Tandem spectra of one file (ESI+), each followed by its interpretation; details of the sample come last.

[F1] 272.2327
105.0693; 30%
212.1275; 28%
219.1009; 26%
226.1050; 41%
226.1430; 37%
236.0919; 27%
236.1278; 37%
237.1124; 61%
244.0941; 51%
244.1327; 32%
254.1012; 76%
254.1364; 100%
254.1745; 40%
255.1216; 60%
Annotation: Ion formula probably C14H30N3O2+. A better scan would help confirm this. tR 2.3 min.

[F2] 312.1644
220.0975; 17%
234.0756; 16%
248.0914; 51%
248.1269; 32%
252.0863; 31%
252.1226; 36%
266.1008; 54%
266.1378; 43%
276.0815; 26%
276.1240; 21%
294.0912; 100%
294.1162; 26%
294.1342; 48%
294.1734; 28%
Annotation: Ion formula probably C12H26NO8+. A better scan would help confirm this. tR 2.3 min.

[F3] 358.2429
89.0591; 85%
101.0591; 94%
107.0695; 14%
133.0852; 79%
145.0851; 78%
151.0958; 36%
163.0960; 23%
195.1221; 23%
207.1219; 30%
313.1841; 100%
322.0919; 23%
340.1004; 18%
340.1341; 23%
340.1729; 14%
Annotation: C15H36NO8+; most likely C15H32O8 as [M+NH4]+. No structure assigned. (p = 0.84). tR 2.4 min.
Peak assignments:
- 89.0591 C4H9O2+
- 101.0591 C5H9O2+
- 107.0695 C4H11O3+
- 133.0852 C6H13O3+
- 145.0851 C7H13O3+
- 151.0958 C6H15O4+
- 163.0960 C7H15O4+
- 195.1221 C8H19O5+
- 313.1841 C13H29O8+

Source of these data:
Source given for the study: environmental samples
Mass spectrometer: LTQ Orbitrap Elite
Sample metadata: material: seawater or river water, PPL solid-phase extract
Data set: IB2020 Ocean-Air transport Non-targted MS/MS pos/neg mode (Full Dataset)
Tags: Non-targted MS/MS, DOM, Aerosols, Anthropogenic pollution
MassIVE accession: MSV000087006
